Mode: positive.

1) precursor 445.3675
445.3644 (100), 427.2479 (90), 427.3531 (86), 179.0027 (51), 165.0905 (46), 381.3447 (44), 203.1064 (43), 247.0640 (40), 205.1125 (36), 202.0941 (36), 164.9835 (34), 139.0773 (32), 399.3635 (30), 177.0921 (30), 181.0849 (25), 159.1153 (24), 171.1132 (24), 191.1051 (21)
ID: Ion formula probably C29H49O3+. Elutes at 9.7 min.

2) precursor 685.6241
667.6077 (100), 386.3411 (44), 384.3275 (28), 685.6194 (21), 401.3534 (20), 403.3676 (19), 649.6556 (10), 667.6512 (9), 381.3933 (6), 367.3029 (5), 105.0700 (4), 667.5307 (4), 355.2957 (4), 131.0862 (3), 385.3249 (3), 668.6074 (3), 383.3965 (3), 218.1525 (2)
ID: C44H81N2O3+; most likely C44H80N2O3 as [M+H]+. No structure assigned. Elutes at 9.7 min.

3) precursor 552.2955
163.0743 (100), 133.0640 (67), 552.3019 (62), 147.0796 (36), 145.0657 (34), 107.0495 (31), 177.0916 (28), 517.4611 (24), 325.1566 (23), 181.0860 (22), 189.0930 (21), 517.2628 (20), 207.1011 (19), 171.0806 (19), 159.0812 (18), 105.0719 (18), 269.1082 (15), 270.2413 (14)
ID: Ranked ion formulas (unconfirmed): C29H46NO7S+ (score 0.13, explains 91%). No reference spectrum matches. Elutes at 9.7 min.

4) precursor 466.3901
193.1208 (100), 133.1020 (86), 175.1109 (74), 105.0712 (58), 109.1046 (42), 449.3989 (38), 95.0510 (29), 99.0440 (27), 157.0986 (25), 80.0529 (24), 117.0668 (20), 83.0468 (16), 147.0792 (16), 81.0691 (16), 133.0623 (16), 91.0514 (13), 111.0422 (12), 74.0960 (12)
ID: Ion formula probably C28H52NO4+. Confidence 0.84. Elutes at 9.7 min.
Peak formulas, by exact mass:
m/z 81.0691 C6H9+
m/z 99.0440 C5H7O2+
m/z 133.1020 C10H13+
m/z 175.1109 C12H15O+
m/z 193.1208 C12H17O2+

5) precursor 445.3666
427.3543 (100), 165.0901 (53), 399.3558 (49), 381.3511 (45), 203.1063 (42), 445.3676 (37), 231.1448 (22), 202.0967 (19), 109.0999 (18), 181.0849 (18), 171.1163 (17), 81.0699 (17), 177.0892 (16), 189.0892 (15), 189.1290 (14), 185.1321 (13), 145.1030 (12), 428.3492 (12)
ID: Ion formula probably C29H49O3+. Confidence 0.89. Elutes at 9.7 min.
Peak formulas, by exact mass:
m/z 81.0699 C6H9+
m/z 165.0901 C10H13O2+
m/z 171.1163 C13H15+
m/z 181.0849 C10H13O3+
m/z 185.1321 C14H17+
m/z 203.1063 C13H15O2+
m/z 381.3511 C28H45+
m/z 427.3543 C29H47O2+
m/z 445.3676 precursor

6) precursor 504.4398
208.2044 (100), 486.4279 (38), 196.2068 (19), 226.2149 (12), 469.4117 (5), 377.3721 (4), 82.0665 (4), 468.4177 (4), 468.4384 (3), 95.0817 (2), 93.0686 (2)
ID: Tentatively the lipid Cer 32:4;O2 (C32H57NO3, [M+H]+). Confidence 0.58. Elutes at 9.7 min.
Peak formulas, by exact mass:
m/z 196.2068 C13H26N+
m/z 208.2044 C14H26N+
m/z 226.2149 C14H28NO+
m/z 486.4279 C32H56NO2+

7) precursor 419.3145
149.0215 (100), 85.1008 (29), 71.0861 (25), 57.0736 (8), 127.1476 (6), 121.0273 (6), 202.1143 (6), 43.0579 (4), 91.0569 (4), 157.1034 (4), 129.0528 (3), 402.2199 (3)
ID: Ion formula C26H43O4+; adduct and structure open. A better scan would help confirm this. Elutes at 9.7 min.

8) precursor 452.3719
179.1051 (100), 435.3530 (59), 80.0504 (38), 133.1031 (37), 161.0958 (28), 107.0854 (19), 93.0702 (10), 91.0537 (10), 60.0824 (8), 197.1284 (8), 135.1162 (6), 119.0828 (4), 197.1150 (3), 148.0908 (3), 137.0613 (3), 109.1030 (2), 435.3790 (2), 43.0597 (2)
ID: Fragments with one fitting formula: 107.0854 C8H11+, 93.0702 C7H9+, 91.0537 C7H7+, 80.0504 C5H6N+. Formula: undetermined. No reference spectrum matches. Elutes at 9.7 min.

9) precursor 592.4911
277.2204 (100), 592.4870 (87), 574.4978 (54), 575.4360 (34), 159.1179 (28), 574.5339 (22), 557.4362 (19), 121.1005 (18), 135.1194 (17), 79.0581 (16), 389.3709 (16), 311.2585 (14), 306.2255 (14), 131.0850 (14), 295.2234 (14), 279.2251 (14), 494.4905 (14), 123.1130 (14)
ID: Fragments with one fitting formula: 159.1179 C12H15+, 131.0850 C10H11+. Formula: undetermined. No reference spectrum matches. Elutes at 9.7 min.

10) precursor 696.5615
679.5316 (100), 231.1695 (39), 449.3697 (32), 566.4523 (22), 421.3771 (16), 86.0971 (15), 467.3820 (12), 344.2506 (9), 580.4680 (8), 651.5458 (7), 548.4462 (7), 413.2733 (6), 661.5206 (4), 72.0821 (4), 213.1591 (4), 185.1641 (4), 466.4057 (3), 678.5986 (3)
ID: C38H74N5O6+; most likely C38H70N4O6 as [M+NH4]+. No structure assigned. Confidence 0.88. Elutes at 9.8 min.
Peak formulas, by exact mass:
m/z 86.0971 C5H12N+
m/z 231.1695 C11H23N2O3+
m/z 413.2733 C20H37N4O5+
m/z 449.3697 C22H49N4O5+
m/z 566.4523 C32H60N3O5+
m/z 580.4680 C33H62N3O5+
m/z 651.5458 C37H71N4O5+
m/z 679.5316 C38H71N4O6+

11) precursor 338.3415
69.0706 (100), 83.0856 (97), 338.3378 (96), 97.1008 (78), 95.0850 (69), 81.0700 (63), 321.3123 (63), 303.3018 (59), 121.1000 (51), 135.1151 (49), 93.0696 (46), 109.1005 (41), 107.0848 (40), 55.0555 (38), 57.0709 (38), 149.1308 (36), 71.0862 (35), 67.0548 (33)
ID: Ranked ion formulas (unconfirmed): C22H44NO+ (score 0.89, explains 71%). Top candidate: [M+H]+ of C22H43NO. If C22H44NO+: assigned ions: 121.1000 C9H13+, 109.1005 C8H13+, 107.0848 C8H11+, 97.1008 C7H13+, 95.0850 C7H11+, 93.0696 C7H9+, 83.0856 C6H11+, 81.0700 C6H9+, 71.0862 C5H11+, 69.0706 C5H9+, 67.0548 C5H7+, 57.0709 C4H9+. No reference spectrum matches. Elutes at 9.8 min.

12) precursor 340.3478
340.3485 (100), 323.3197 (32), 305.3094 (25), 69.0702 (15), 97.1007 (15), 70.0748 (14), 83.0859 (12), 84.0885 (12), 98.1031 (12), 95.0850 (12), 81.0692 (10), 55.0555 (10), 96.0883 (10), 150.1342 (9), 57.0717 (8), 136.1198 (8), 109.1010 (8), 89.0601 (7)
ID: Ion formula probably C22H44NO+. What was isolated is the M+2 isotope of that ion. Elutes at 9.8 min.

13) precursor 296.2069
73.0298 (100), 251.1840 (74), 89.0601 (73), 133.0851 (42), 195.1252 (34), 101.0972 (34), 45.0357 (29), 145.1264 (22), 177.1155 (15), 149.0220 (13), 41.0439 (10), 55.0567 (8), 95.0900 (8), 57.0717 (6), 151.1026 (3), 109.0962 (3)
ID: Ion formula C13H30NO6+; adduct and structure open. Confidence 0.93. Elutes at 9.9 min.
Peak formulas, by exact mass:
m/z 89.0601 C4H9O2+
m/z 101.0972 C6H13O+
m/z 133.0851 C6H13O3+
m/z 177.1155 C11H15NO+•
m/z 195.1252 C11H17NO2+•
m/z 251.1840 C12H27O5+

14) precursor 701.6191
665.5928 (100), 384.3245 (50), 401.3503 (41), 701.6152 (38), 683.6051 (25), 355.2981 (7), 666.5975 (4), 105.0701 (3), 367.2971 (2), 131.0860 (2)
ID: [M+H]+ of C44H80N2O4; a weak lead is CCCCCCC(O)CCCCCCCCCCC(=O)NCc1cccc(CNC(=O)CCCCCCCCCCC(O)CCCCCC)c1 or something close to it. Confidence 0.55. Elutes at 9.9 min.
Peak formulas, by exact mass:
m/z 384.3245 C26H42NO+
m/z 665.5928 C44H77N2O2+
m/z 683.6051 C44H79N2O3+
m/z 701.6152 precursor
Ranked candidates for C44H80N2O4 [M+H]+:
CCCCCCC(O)CCCCCCCCCCC(=O)NCc1cccc(CNC(=O)CCCCCCCCCCC(O)CCCCCC)c1, p=0.55
CCCCCCC(O)CCCCCCCCCCC(=O)NCc1ccc(CNC(=O)CCCCCCCCCCC(O)CCCCCC)cc1, p=0.05
other, p=0.40

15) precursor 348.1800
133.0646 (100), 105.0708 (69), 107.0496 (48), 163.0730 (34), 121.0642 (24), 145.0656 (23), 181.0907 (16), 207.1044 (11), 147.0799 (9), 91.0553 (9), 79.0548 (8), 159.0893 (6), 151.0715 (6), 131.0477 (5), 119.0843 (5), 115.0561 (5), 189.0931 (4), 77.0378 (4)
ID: C19H26NO5+; most likely C19H22O5 as [M+NH4]+. No structure assigned. Confidence 0.75. Elutes at 9.9 min.
Peak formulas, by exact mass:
m/z 77.0378 C6H5+
m/z 79.0548 C6H7+
m/z 91.0553 C7H7+
m/z 105.0708 C8H9+
m/z 107.0496 C7H7O+
m/z 119.0843 C9H11+
m/z 121.0642 C8H9O+
m/z 133.0646 C9H9O+
m/z 145.0656 C10H9O+
m/z 147.0799 C10H11O+
Ranked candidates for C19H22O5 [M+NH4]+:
OCC(O)COc1ccc(Cc2ccc(OCC3CO3)cc2)cc1, p=0.13
OCC(O)COc1ccccc1Cc1ccccc1OCC1CO1, p=0.06
OCC(O)COc1ccccc1Cc1ccc(OCC2CO2)cc1, p=0.05
other, p=0.76

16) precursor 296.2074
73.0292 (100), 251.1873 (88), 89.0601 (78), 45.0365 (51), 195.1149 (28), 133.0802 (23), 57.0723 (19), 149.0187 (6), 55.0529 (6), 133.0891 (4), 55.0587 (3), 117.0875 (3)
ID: Neutral losses: CH3NO to 251.1873. Fragments with one fitting formula: 89.0601 C4H9O2+, 73.0292 C3H5O2+. Possible markers: 89.0601 (polyethylene glycol unit). Formula: undetermined. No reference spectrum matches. Elutes at 9.9 min.

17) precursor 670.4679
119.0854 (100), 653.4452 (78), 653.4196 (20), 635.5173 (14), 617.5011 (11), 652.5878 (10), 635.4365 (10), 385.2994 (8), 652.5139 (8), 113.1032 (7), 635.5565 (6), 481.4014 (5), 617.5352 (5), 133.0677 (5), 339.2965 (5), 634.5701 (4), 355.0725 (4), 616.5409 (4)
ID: Ion formula probably C40H64NO7+. Confidence 0.66. Elutes at 9.9 min.
Peak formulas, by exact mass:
m/z 119.0854 C9H11+
m/z 481.4014 C33H53O2+
m/z 653.4452 C40H61O7+

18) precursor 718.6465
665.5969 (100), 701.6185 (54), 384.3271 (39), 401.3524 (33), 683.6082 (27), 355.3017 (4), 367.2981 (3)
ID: C44H84N3O4+; most likely C44H80N2O4 as [M+NH4]+. No structure assigned. Confidence 0.72. Elutes at 9.9 min.
Peak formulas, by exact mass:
m/z 355.3017 C25H39O+
m/z 384.3271 C26H42NO+
m/z 401.3524 C26H45N2O+
m/z 665.5969 C44H77N2O2+
m/z 683.6082 C44H79N2O3+
m/z 701.6185 C44H81N2O4+
Ranked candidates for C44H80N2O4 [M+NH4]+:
CCCCCCC(O)CCCCCCCCCCC(=O)NCc1cccc(CNC(=O)CCCCCCCCCCC(O)CCCCCC)c1, p=0.30
CCCCCCC(O)CCCCCCCCCCC(=O)NCc1ccc(CNC(=O)CCCCCCCCCCC(O)CCCCCC)cc1, p=0.08
other, p=0.62

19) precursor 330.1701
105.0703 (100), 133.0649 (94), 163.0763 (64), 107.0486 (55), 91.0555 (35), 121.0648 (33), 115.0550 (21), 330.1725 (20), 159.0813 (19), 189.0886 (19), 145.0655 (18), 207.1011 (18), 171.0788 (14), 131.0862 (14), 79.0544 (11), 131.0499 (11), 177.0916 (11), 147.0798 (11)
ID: [M+NH4]+ of C19H20O4; a weak lead is c1cc(OCC2CO2)ccc1Cc1ccc(OCC2CO2)cc1 or something close to it. Confidence 0.56. Elutes at 9.9 min.
Peak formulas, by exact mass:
m/z 79.0544 C6H7+
m/z 105.0703 C8H9+
m/z 107.0486 C7H7O+
m/z 115.0550 C9H7+
m/z 121.0648 C8H9O+
m/z 131.0499 C9H7O+
m/z 131.0862 C10H11+
m/z 133.0649 C9H9O+
m/z 145.0655 C10H9O+
m/z 147.0798 C10H11O+
m/z 159.0813 C11H11O+
m/z 163.0763 C10H11O2+
m/z 177.0916 C11H13O2+
m/z 207.1011 C12H15O3+
m/z 330.1725 precursor
Ranked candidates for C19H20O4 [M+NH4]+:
c1cc(OCC2CO2)ccc1Cc1ccc(OCC2CO2)cc1, p=0.30
c1ccc(OCC2CO2)c(Cc2ccccc2OCC2CO2)c1, p=0.12
c1ccc(OCC2CO2)c(Cc2ccc(OCC3CO3)cc2)c1, p=0.07
other, p=0.51

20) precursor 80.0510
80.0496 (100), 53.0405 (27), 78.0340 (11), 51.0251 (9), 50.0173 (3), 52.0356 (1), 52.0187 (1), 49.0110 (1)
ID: Ion formula C5H6N+; adduct and structure open. Elutes at 9.9 min.

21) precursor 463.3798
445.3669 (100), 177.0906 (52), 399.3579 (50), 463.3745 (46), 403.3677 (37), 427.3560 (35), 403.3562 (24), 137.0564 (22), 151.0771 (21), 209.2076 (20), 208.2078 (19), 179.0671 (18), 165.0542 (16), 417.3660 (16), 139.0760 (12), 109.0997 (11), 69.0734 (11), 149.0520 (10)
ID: Neutral losses: H2O to 445.3669, C2H4O2 to 403.3562. Formula: undetermined. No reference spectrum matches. Elutes at 9.9 min.

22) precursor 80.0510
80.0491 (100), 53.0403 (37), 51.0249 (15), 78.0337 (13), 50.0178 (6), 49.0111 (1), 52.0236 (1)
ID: Ion formula C5H6N+; adduct and structure open. Elutes at 9.9 min.

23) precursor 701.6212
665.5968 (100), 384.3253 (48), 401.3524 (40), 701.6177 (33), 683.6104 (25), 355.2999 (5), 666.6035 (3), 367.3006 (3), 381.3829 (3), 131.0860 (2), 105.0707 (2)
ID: [M+H]+ of C44H80N2O4; a weak lead is CCCCCCC(O)CCCCCCCCCCC(=O)NCc1cccc(CNC(=O)CCCCCCCCCCC(O)CCCCCC)c1 or something close to it. Confidence 0.55. Elutes at 10.0 min.
Peak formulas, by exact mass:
m/z 355.2999 C25H39O+
m/z 384.3253 C26H42NO+
m/z 401.3524 C26H45N2O+
m/z 665.5968 C44H77N2O2+
m/z 683.6104 C44H79N2O3+
m/z 701.6177 precursor
Ranked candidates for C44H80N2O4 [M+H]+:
CCCCCCC(O)CCCCCCCCCCC(=O)NCc1cccc(CNC(=O)CCCCCCCCCCC(O)CCCCCC)c1, p=0.55
CCCCCCC(O)CCCCCCCCCCC(=O)NCc1ccc(CNC(=O)CCCCCCCCCCC(O)CCCCCC)cc1, p=0.05
other, p=0.40

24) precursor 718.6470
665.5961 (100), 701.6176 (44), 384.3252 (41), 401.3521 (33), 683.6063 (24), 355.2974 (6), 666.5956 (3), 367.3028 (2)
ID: C44H84N3O4+; most likely C44H80N2O4 as [M+NH4]+. No structure assigned. Confidence 0.72. Elutes at 10.0 min.
Peak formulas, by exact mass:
m/z 384.3252 C26H42NO+
m/z 401.3521 C26H45N2O+
m/z 665.5961 C44H77N2O2+
m/z 683.6063 C44H79N2O3+
m/z 701.6176 C44H81N2O4+
Ranked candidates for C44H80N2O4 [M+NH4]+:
CCCCCCC(O)CCCCCCCCCCC(=O)NCc1cccc(CNC(=O)CCCCCCCCCCC(O)CCCCCC)c1, p=0.30
CCCCCCC(O)CCCCCCCCCCC(=O)NCc1ccc(CNC(=O)CCCCCCCCCCC(O)CCCCCC)cc1, p=0.08
other, p=0.62

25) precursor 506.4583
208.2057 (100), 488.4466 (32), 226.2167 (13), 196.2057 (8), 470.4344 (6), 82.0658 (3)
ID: Tentatively the lipid Cer 32:3;O2 (C32H59NO3, [M+H]+). Confidence 0.57. Elutes at 10.0 min.
Peak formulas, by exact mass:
m/z 196.2057 C13H26N+
m/z 208.2057 C14H26N+
m/z 226.2167 C14H28NO+
m/z 470.4344 C32H56NO+
m/z 488.4466 C32H58NO2+

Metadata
Source given for the study: unidentified soil organisms
Instrument: TripleTOF 5600
Material: soil
Method: positive mode, TripleTOF 5600
Title: Nitrogen deposition soil samples
